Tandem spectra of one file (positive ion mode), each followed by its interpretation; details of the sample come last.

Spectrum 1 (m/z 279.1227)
[149.060,100] C9H9O2+
[279.123,80] C15H19O5+ (precursor)
[261.111,48]
[105.071,27] C8H9+
[141.128,17]
[186.186,14]
[113.060,13] C6H9O2+
[132.054,13]
[131.046,12]
[150.061,10]
[103.056,8]
[199.194,5]
[213.921,5]
[262.127,5]
[121.065,5] C8H9O+
[183.070,5]
[213.166,5]
[107.045,5]
[161.097,5] C11H13O+
[221.117,5] C13H17O3+ (loss of C2H2O2)
[177.057,5]
[219.103,5] C13H15O3+ (loss of C2H4O2)
[95.083,4]
[145.088,4]
[178.064,4]
[230.212,4]
[86.059,4]
[94.067,4]
Call: C15H19O5+; most likely C15H18O5 as [M+H]+. No structure assigned. Retention 2.8 min.

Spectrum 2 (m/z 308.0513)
[198.032,100] C9H9ClNO2+
[308.052,38] C15H15ClNO2S+ (precursor)
[169.006,33] C8H6ClO2+
[152.028,29]
[149.023,26]
[141.009,20]
[211.127,20]
[276.116,17]
[156.140,14]
[200.024,13]
[163.118,12]
[160.115,12]
[130.066,11] C9H8N+
[133.101,11] C10H13+
[196.970,10] C8H4ClNOS+•
[203.934,10]
[105.069,10]
[160.992,10]
[182.079,10]
[228.102,10] C14H14NO2+ (loss of CHClS)
[235.028,10]
[251.085,10]
[285.107,10]
[136.022,9] C7H6NS+
[193.003,9]
[149.107,9]
[155.024,8]
[302.972,8]
Call: Likely Clopidogrel carboxylic acid, O=C(O)C(c1ccccc1Cl)N1CCc2sccc2C1 or a close isomer (C15H14ClNO2S, [M+H]+). Retention 1.5 min.
Chance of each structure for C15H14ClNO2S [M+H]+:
- Clopidogrel carboxylic acid, O=C(O)C(c1ccccc1Cl)N1CCc2sccc2C1 (42%)
- O=C(O)C(c1ccc(Cl)cc1)N1CCc2sccc2C1 (in silico) (9%)
- other (49%)

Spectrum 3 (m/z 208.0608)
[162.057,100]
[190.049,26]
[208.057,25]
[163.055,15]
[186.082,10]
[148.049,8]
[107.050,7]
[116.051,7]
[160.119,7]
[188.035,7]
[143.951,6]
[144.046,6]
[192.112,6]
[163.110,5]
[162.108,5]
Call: Composition C10H10NO4+; not identified further. This scan alone may not settle the call. Retention 0.7 min.

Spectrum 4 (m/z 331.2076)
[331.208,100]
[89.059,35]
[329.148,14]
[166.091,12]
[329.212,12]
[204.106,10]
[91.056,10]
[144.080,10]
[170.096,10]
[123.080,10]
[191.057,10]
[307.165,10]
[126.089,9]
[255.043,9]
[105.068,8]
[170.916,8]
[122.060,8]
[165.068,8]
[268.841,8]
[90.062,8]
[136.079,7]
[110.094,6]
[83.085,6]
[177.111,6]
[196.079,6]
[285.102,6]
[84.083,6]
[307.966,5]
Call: By mass alone: 89.059 C4H9O2+, 83.085 C6H11+. Retention 2.3 min.

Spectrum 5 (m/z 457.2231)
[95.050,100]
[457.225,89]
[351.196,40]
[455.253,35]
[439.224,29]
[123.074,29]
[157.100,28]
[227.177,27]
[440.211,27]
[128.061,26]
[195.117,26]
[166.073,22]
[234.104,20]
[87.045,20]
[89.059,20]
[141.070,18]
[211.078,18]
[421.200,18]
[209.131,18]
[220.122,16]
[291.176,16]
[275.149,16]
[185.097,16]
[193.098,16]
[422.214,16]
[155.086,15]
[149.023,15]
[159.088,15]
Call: Best ion formula, uncertain: C26H33O7+. Retention 2.8 min.

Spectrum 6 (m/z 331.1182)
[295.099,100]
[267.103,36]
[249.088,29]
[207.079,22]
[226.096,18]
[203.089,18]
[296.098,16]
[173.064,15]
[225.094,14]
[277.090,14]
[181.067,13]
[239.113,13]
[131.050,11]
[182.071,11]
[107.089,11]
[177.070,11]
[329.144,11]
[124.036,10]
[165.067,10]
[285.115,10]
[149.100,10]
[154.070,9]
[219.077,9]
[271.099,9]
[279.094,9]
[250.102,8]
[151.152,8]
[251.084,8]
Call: Best ion formula, uncertain: C18H19O6+. Retention 2.7 min.

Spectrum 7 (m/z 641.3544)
[321.181,100] C17H25N2O4+
[150.091,24] C7H10N4+•
[168.103,21] C9H14NO2+
[322.186,16]
[178.084,16]
[126.091,11] C7H12NO+
[136.077,8] C8H10NO+
[303.171,8] C17H23N2O3+
[133.087,6]
[151.098,5]
[304.172,5] C21H22NO+
[275.174,5]
[196.099,5] C10H14NO3+
[108.080,4] C7H10N+
[639.387,4]
Call: Best ion formula, uncertain: C34H49N4O8+. This ion alone may not settle the call. Retention 2.7 min.

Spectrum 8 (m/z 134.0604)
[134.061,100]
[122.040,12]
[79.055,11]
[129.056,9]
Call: Best ion formula, uncertain: C8H8NO+. Retention 1.0 min.

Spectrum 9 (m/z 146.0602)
[146.060,100] C9H8NO+ (precursor)
[118.065,67] C8H8N+ (loss of CO)
[91.056,12]
[117.059,6]
Call: Composition C9H8NO+; not identified further. This scan alone may not settle the call. Retention 2.5 min.

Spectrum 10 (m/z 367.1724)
[367.172,100] C17H28NaO7+ (precursor)
[307.152,60] C15H24NaO5+ (loss of C2H4O2)
[107.086,11] C8H11+
[243.158,8] C11H24NaO4+
[182.051,7]
[365.290,6]
[149.133,6] C11H17+
[123.077,6]
[225.147,5] C11H22NaO3+
[148.075,5]
[216.071,5]
[316.299,5]
[247.130,5] C13H20NaO3+
[273.136,5] C13H21O6+ (loss of C4H7NaO)
[165.131,5]
[248.136,5]
[93.073,5]
[84.081,4]
[159.112,4]
[211.035,4]
[81.029,4]
[177.122,4]
[262.128,4]
[203.088,4]
[308.156,4]
[83.086,4] C6H11+
[175.111,4] C10H16NaO+
[190.087,4]
Call: Best ion formula, uncertain: C17H28NaO7+. This scan alone may not settle the call. Retention 3.0 min.

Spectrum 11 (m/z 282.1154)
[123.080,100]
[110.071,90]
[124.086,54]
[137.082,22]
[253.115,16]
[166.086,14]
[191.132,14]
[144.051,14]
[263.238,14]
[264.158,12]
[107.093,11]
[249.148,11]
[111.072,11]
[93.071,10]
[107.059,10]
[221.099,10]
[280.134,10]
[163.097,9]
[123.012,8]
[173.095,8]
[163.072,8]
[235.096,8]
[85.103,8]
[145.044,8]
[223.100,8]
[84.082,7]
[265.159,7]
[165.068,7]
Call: By mass alone: 93.071 C7H9+, 84.082 C5H10N+. Retention 0.6 min.

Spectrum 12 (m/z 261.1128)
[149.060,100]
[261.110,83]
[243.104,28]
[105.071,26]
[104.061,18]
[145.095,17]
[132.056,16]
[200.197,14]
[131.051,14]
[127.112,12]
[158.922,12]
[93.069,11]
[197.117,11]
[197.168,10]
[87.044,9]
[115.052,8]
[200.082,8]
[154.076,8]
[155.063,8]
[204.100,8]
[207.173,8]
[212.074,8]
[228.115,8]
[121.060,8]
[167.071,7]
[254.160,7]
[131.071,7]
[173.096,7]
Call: Candidate ion formulas, none certain: C15H17O4+ (44% of fragment height). If C15H17O4+: assigned ions: 243.104 C15H15O3+, 173.096 C12H13O+, 167.071 C9H11O3+, 149.060 C9H9O2+, 131.071 C6H11O3+, 131.051 C9H7O+, 105.071 C8H9+, 87.044 C4H7O2+. Retention 2.8 min.

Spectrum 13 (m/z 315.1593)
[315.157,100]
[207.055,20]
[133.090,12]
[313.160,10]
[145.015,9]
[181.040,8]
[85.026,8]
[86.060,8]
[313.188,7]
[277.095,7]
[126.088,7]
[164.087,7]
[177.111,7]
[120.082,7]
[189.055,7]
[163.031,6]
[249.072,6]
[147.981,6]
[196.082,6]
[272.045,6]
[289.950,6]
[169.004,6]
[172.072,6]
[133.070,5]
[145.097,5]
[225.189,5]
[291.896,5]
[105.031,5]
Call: By mass alone: 145.097 C6H13N2O2+, 120.082 C8H10N+, 86.060 C4H8NO+. Retention 2.2 min.

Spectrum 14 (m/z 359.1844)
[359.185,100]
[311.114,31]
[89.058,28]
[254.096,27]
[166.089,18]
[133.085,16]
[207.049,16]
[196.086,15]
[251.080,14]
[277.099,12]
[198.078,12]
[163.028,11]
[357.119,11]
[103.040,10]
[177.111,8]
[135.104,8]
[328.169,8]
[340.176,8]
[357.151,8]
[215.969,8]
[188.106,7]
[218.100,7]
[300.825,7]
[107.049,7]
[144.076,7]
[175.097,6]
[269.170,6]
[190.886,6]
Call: Best ion formula, uncertain: C21H27O5+. This scan alone may not settle the call. Retention 2.4 min.

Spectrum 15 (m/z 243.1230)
[179.107,100] C11H15O2+ (loss of CH2O2 + H2O)
[225.113,66] C12H17O4+ (loss of H2O)
[165.095,60]
[207.102,53] C12H15O3+ (loss of 2 H2O)
[119.085,38] C9H11+
[137.098,26]
[161.099,22]
[197.121,19]
[102.089,18]
[133.099,16]
[91.055,15] C7H7+
[243.124,15] C12H19O5+ (precursor)
[180.111,14]
[166.098,14]
[189.093,12]
[230.076,12]
[163.034,11]
[146.100,10]
[109.029,10] C6H5O2+
[173.995,9]
[195.948,9]
[125.064,8]
[148.089,8]
[168.828,8]
[221.920,8]
[175.152,7]
[175.993,7]
[153.956,6]
Call: C12H19O5+; most likely C12H18O5 as [M+H]+. No structure assigned. This scan alone may not settle the call. Retention 1.3 min.
Chance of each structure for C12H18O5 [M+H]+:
- O=C(O)CCC12CCCCC1(O)OC(=O)CC2 (27%)
- COC(=O)C1(C)CCC(=O)C1(C)CCC(=O)O (8%)
- O=C(O)CCC1(CCC(=O)O)CCCCC1=O (5%)
- other (60%)

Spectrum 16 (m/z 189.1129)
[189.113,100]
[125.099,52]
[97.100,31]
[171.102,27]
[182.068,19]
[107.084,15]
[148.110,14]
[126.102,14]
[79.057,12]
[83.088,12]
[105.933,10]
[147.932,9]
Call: Composition C9H17O4+; not identified further. This scan alone may not settle the call. Retention 2.4 min.

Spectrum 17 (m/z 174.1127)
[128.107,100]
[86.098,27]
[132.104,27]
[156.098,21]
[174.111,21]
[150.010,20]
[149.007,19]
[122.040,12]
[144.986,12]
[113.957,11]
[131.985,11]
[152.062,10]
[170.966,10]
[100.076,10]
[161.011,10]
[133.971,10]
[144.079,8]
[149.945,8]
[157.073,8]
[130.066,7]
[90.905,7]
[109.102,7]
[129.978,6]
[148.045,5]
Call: C8H16NO3+; most likely C8H15NO3 as [M+H]+. No structure assigned. Retention 0.7 min.

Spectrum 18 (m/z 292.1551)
[133.065,100] C9H9O+
[175.075,59]
[107.049,29] C7H7O+
[100.077,25] C5H10NO+
[105.069,23]
[202.110,14]
[91.055,11] C7H7+
[168.101,10]
[292.154,9] C16H22NO4+ (precursor)
[261.176,9]
[207.183,8]
[83.088,7]
[282.139,7]
[160.050,7]
[229.155,7]
[185.051,6]
[91.076,6] C4H11O2+
[134.065,6]
[145.102,6] C11H13+
[148.085,6]
[169.122,6] C10H17O2+
[246.144,6]
[108.055,6]
[185.115,6]
[105.045,5]
[213.056,5]
[176.088,5]
[277.191,5]
Call: C16H22NO4+; most likely C16H21NO4 as [M+H]+. No structure assigned. Retention 2.6 min.

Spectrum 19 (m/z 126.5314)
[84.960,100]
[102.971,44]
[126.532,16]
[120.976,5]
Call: Reads as inorganic or metal-containing ion. Retention 1.8 min.

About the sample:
Source: Homo sapiens
Instrument: maXis
Study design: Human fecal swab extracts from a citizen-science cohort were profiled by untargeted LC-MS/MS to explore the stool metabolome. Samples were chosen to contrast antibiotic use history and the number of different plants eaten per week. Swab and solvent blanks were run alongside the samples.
Extract: 90% ethanol
Material: feces (swab extract)
Data set: AMG 500 09202016
